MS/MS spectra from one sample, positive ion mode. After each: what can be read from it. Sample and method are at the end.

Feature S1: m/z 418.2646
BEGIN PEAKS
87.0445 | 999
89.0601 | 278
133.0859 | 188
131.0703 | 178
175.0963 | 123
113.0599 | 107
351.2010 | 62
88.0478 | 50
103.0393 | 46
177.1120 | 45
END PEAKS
Fragments: 89.0601 C4H9O2+, 87.0445 C4H7O2+. Tentatively COC(O)COCCOCCOCCOCCOCCOCCOCCO or a related isomer (C17H36O10, [M+NH4]+). Confidence 0.51. RT = 2.0 min.
Possible structures for C17H36O10 [M+NH4]+ (probability): COC(O)COCCOCCOCCOCCOCCOCCOCCO 17%; something else 83%

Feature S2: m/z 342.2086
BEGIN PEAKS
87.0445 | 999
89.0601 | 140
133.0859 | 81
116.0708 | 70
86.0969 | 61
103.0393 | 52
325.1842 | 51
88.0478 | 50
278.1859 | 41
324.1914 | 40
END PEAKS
Tentative formulas, best first: C18H32NO3S+ 0.58. Under C18H32NO3S+: peaks explained: 116.0708 C5H10NO2+, 103.0393 C4H7O3+, 87.0445 C4H7O2+, 86.0969 C5H12N+. RT = 2.2 min

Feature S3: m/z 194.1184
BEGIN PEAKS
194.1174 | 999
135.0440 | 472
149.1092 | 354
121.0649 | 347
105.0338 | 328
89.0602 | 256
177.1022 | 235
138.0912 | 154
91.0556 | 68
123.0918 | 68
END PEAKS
Ion formula probably C11H16NO2+. This scan alone may not settle the call. Confidence 0.89. RT = 2.0 min

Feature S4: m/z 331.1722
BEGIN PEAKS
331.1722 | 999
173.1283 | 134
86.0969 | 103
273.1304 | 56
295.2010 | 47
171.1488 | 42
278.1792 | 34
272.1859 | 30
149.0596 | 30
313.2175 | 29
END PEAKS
Low-mass fragments fit 86.0969 C5H12N+. Commonly read as 86.0969 (leucine or isoleucine immonium), though other structures fit. RT = 2.2 min

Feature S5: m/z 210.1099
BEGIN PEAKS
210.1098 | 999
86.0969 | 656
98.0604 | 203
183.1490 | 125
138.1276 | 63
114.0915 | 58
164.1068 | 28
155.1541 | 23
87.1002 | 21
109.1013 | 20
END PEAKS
Likely formula C9H17NO3 ([M+Na]+, ion C9H17NNaO3+). Class: Carboxylic acids and derivatives. This ion alone may not settle the call. Confidence 0.81. RT = 2.1 min

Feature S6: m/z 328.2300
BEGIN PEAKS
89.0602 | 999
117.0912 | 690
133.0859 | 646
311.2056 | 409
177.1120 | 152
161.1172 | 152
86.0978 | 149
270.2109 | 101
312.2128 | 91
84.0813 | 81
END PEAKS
Mass differences fit NH3 to 311.2056. Low-mass fragments fit 89.0602 C4H9O2+, 84.0813 C5H10N+. Commonly read as 89.0602 (polyethylene glycol unit), though other structures fit. RT = 2.3 min

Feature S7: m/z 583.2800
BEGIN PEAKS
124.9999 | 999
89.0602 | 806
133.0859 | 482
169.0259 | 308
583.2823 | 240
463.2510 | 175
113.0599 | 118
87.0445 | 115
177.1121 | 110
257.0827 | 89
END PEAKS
Low-mass fragments fit 113.0599 C6H9O2+, 89.0602 C4H9O2+, 87.0445 C4H7O2+. Commonly read as 89.0602 (polyethylene glycol unit), though other structures fit. RT = 2.0 min

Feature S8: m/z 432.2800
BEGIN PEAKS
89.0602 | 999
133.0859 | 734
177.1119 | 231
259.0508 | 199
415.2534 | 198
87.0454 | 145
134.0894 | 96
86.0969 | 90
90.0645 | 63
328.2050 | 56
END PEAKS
Likely Nonaethylene glycol, OCCOCCOCCOCCOCCOCCOCCOCCOCCO (C18H38O10, [M+NH4]+). Class: Organooxygen compounds. Confidence 0.85. RT = 2.3 min.
Possible structures for C18H38O10 [M+NH4]+ (probability): Nonaethylene glycol, OCCOCCOCCOCCOCCOCCOCCOCCOCCO 85%; something else 15%

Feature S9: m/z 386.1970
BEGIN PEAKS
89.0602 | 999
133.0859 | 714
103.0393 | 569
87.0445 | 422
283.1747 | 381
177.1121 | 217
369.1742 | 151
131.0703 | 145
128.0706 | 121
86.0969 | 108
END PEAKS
Tentative formulas, best first: C19H32NO5S+ 0.48. Low-mass fragments fit 103.0393 C4H7O3+, 89.0602 C4H9O2+, 87.0445 C4H7O2+, 86.0969 C5H12N+. Commonly read as 89.0602 (polyethylene glycol unit), though other structures fit. RT = 2.2 min

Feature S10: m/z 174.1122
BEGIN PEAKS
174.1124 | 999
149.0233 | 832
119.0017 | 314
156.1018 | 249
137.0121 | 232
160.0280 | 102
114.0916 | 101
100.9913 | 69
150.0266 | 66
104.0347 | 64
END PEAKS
Fragments: 156.1018 C8H14NO2+, 114.0916 C6H12NO+, 104.0347 C3H6NO3+. Likely formula C8H15NO3 ([M+H]+, ion C8H16NO3+). Some main peaks are unassigned, so the spectrum may be mixed. RT = 2.2 min

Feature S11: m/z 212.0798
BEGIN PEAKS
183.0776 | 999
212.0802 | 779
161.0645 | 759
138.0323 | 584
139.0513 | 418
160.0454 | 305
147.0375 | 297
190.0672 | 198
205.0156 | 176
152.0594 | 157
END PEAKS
Mass differences fit C2H4O2 to 152.0594. RT = 2.0 min

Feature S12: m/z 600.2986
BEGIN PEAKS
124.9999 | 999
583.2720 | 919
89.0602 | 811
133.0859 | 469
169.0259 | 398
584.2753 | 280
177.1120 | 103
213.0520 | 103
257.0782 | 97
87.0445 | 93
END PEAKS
Fragment formulas: 583.2720 C22H48O15P+, 124.9999 C2H6O4P+. Likely formula C22H47O15P ([M+NH4]+, ion C22H51NO15P+). Class: Organic phosphoric acids and derivatives. Confidence 0.82. RT = 2.0 min.
Possible structures for C22H47O15P [M+NH4]+ (probability): O=P(O)(O)OCCOCCOCCOCCOCCOCCOCCOCCOCCOCCOCCO (in silico) 20%; something else 80%

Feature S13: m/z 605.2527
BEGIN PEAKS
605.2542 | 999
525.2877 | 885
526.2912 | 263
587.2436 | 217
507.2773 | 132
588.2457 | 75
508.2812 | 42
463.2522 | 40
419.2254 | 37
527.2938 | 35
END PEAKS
Fragments: 587.2436 C22H45NaO14P+, 525.2877 C22H46NaO12+, 507.2773 C22H44NaO11+, 463.2522 C20H40NaO10+, 419.2254 C18H36NaO9+. Likely formula C22H47O15P ([M+Na]+, ion C22H47NaO15P+). Confidence 0.78. RT = 2.0 min.
Possible structures for C22H47O15P [M+Na]+ (probability): O=P(O)(O)OCCOCCOCCOCCOCCOCCOCCOCCOCCOCCOCCO (in silico) 15%; something else 85%

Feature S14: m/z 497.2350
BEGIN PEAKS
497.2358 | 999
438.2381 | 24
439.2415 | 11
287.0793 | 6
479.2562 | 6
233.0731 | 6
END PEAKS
Composition C20H42KO11+; not identified further. This ion alone may not settle the call. RT = 2.2 min

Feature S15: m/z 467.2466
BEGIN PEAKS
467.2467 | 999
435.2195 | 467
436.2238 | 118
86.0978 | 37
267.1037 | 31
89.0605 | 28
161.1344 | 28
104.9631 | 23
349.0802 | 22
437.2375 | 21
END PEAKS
Ion formula probably C19H40NaO11+. This ion alone may not settle the call. Confidence 0.74. RT = 2.2 min

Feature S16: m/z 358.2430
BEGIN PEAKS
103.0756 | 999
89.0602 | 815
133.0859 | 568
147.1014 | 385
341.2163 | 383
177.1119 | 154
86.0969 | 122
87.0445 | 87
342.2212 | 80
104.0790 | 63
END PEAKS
Peaks explained: 341.2163 C15H33O8+, 177.1119 C8H17O4+, 147.1014 C7H15O3+, 103.0756 C5H11O2+, 89.0602 C4H9O2+, 87.0445 C4H7O2+. Likely COCCOCCOCCOCCOCCOCCOCCO (C15H32O8, [M+NH4]+). Class: Organooxygen compounds. Confidence 0.76. RT = 2.1 min.
Possible structures for C15H32O8 [M+NH4]+ (probability): COCCOCCOCCOCCOCCOCCOCCO 76%; something else 24%

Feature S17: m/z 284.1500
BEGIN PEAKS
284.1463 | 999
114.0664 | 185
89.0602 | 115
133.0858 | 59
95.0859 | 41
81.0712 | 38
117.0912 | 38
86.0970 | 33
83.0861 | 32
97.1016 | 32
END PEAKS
Mass differences fit C8H13NO5 to 81.0712. Low-mass fragments fit 114.0664 C4H8N3O+, 97.1016 C7H13+, 95.0859 C7H11+, 89.0602 C4H9O2+, 86.0970 C5H12N+, 83.0861 C6H11+. Commonly read as 89.0602 (polyethylene glycol unit), 86.0970 (leucine or isoleucine immonium), though other structures fit. RT = 2.1 min

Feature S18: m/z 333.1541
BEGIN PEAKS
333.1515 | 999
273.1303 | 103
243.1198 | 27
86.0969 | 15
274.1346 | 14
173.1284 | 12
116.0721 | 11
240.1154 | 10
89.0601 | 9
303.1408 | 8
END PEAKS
Low-mass fragments fit 89.0601 C4H9O2+, 86.0969 C5H12N+. Commonly read as 86.0969 (leucine or isoleucine immonium), though other structures fit. RT = 2.1 min

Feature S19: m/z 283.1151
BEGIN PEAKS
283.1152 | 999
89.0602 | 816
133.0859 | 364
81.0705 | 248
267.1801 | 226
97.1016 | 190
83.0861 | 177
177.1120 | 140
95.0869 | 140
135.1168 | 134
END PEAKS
Assigned ions: 97.1016 C7H13+, 89.0602 C4H9O2+, 81.0705 C6H9+. Ion formula probably C12H20NaO6+. Confidence 0.66. RT = 2.1 min

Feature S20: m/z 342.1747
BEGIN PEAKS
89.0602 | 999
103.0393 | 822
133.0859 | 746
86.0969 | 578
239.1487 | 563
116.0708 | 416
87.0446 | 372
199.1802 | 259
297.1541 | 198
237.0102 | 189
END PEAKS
Composition C13H28NO9+; not identified further. This scan alone may not settle the call. Confidence 0.96. RT = 2.0 min

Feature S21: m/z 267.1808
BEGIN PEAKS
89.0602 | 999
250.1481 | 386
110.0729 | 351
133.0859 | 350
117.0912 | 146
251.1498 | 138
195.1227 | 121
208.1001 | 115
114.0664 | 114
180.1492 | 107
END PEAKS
Fragments: 195.1227 C8H19O5+, 117.0912 C6H13O2+, 89.0602 C4H9O2+. Ion formula probably C12H27O6+. Confidence 0.69. RT = 2.1 min

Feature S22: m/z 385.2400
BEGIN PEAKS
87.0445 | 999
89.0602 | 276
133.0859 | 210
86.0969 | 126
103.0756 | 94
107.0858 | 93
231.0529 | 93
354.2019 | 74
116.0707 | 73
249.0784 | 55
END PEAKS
Low-mass fragments fit 116.0707 C5H10NO2+, 107.0858 C8H11+, 103.0756 C5H11O2+, 89.0602 C4H9O2+, 87.0445 C4H7O2+, 86.0969 C5H12N+. Commonly read as 89.0602 (polyethylene glycol unit), though other structures fit. RT = 2.3 min

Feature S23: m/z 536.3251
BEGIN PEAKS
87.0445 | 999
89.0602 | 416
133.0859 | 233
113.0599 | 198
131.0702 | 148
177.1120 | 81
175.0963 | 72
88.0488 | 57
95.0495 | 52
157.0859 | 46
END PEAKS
Fragment formulas: 177.1120 C8H17O4+, 175.0963 C8H15O4+, 131.0702 C6H11O3+, 113.0599 C6H9O2+, 89.0602 C4H9O2+, 87.0445 C4H7O2+. Likely formula C22H46O13 ([M+NH4]+, ion C22H50NO13+). Class: Organooxygen compounds. Confidence 0.83. RT = 2.2 min

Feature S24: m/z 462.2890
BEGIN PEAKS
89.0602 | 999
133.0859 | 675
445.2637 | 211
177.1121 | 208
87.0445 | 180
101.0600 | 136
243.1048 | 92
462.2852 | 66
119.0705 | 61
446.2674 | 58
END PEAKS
Main product ions: 445.2637 C19H41O11+, 177.1121 C8H17O4+, 119.0705 C5H11O3+, 101.0600 C5H9O2+, 89.0602 C4H9O2+, 87.0445 C4H7O2+. Tentatively OCCOCCOCCOCCOCCOCCOCCOCCOCCOCO or a related isomer (C19H40O11, [M+NH4]+). Confidence 0.51. RT = 2.0 min.
Possible structures for C19H40O11 [M+NH4]+ (probability): OCCOCCOCCOCCOCCOCCOCCOCCOCC(O)CO (in silico) 8%; OCCOCCOCCOCCOCCOCCOCCOCCOCCOCO 3%; something else 89%

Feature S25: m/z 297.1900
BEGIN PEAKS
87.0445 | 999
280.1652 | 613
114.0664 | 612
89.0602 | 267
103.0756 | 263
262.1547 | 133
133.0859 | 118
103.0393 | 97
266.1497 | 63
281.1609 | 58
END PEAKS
Assigned ions: 103.0756 C5H11O2+, 103.0393 C4H7O3+, 89.0602 C4H9O2+, 87.0445 C4H7O2+. Likely formula C13H28O7 ([M+H]+, ion C13H29O7+). Confidence 0.71. RT = 2.0 min.
Possible structures for C13H28O7 [M+H]+ (probability): hexaethylene glycol monomethyl ether, COCCOCCOCCOCCOCCOCCO 41%; something else 59%

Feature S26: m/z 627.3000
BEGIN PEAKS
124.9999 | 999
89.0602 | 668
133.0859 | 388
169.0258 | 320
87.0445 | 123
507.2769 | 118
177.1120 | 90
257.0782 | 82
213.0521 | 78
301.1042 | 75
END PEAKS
Assigned ions: 169.0258 C4H10O5P+, 124.9999 C2H6O4P+, 89.0602 C4H9O2+, 87.0445 C4H7O2+. Likely formula C24H51O16P ([M+H]+, ion C24H52O16P+). Class: Organic phosphoric acids and derivatives. Confidence 0.88. RT = 2.1 min.
Possible structures for C24H51O16P [M+H]+ (probability): O=P(O)(OCCOCCOCCOCCOCCOCCO)OCCOCCOCCOCCOCCOCCO (in silico) 7%; O=P(O)(O)OCCOCCOCCOCCOCCOCCOCCOCCOCCOCCOCCOCCO (in silico) 7%; something else 86%

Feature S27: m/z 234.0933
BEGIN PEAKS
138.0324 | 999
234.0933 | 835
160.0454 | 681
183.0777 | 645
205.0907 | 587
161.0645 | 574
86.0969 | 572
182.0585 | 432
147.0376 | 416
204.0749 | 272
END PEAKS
Unknown. RT = 2.1 min

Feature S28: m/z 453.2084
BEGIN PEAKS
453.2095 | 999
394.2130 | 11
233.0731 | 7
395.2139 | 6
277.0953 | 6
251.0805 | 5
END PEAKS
Composition C18H38KO10+; not identified further. This ion alone may not settle the call. RT = 2.1 min

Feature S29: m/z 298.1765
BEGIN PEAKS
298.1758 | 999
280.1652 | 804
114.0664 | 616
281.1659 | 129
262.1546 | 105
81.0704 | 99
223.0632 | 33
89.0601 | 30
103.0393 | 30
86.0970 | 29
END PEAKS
Tentative formulas, best first: C14H24N3O4+ 0.80. The first would be C14H23N3O4 as [M+H]+. Under C14H24N3O4+: fragment formulas: 280.1652 C14H22N3O3+, 114.0664 C4H8N3O+. RT = 2.1 min

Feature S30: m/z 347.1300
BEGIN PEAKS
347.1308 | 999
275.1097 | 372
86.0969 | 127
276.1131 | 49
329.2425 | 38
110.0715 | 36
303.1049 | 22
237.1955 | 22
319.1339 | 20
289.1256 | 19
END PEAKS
Low-mass fragments fit 110.0715 C5H8N3+, 86.0969 C5H12N+. Commonly read as 86.0969 (leucine or isoleucine immonium), though other structures fit. RT = 2.0 min

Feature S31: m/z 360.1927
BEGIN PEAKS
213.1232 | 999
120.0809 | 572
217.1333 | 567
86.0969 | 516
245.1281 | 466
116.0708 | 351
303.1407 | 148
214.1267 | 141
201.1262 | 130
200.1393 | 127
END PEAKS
Main product ions: 245.1281 C14H17N2O2+, 217.1333 C13H17N2O+, 213.1232 C10H17N2O3+, 120.0809 C8H10N+, 116.0708 C5H10NO2+, 86.0969 C5H12N+. Likely Phe-Pro-Pro, NC(Cc1ccccc1)C(=O)N1CCCC1C(=O)N1CCCC1C(=O)O or a close isomer (C19H25N3O4, [M+H]+). Class: Polypeptides. Confidence 0.73. RT = 2.2 min.
Possible structures for C19H25N3O4 [M+H]+ (probability): Phe-Pro-Pro, NC(Cc1ccccc1)C(=O)N1CCCC1C(=O)N1CCCC1C(=O)O 73%; something else 27%

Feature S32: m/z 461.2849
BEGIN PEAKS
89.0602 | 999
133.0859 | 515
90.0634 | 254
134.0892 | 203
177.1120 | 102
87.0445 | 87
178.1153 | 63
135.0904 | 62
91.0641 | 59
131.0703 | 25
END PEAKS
Tentative formulas, best first: C22H41N2O8+ 0.17. Low-mass fragments fit 89.0602 C4H9O2+, 87.0445 C4H7O2+. Commonly read as 89.0602 (polyethylene glycol unit), though other structures fit. RT = 2.2 min

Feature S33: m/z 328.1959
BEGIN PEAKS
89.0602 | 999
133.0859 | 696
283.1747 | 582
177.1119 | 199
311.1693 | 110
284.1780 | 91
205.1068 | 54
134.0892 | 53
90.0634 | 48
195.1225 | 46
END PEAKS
Fragment formulas: 283.1747 C12H27O7+, 89.0602 C4H9O2+. Likely O=COCCOCCOCCOCCOCCOCCO (C13H26O8, [M+NH4]+). Class: Carboxylic acids and derivatives. Confidence 0.74. RT = 2.0 min.
Possible structures for C13H26O8 [M+NH4]+ (probability): O=COCCOCCOCCOCCOCCOCCO 74%; something else 26%

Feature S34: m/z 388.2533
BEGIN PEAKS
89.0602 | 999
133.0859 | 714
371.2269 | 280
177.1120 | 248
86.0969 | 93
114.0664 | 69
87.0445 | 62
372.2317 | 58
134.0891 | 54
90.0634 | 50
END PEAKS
Fragment formulas: 371.2269 C16H35O9+, 177.1120 C8H17O4+, 89.0602 C4H9O2+, 87.0445 C4H7O2+. Likely Octaethylene glycol, OCCOCCOCCOCCOCCOCCOCCOCCO (C16H34O9, [M+NH4]+). Class: Organooxygen compounds. Confidence 0.88. RT = 2.1 min.
Possible structures for C16H34O9 [M+NH4]+ (probability): Octaethylene glycol, OCCOCCOCCOCCOCCOCCOCCOCCO 88%; something else 12%

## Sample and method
Sample origin: Homo sapiens
MS platform: Q Exactive
Preparation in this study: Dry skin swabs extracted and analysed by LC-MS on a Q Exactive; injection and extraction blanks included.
Material: skin swab, left hip (dry swab)
Clinical group: post rupture
Time: 14 days since placement
Title: Swabs from Forensics Body Decomposition Project
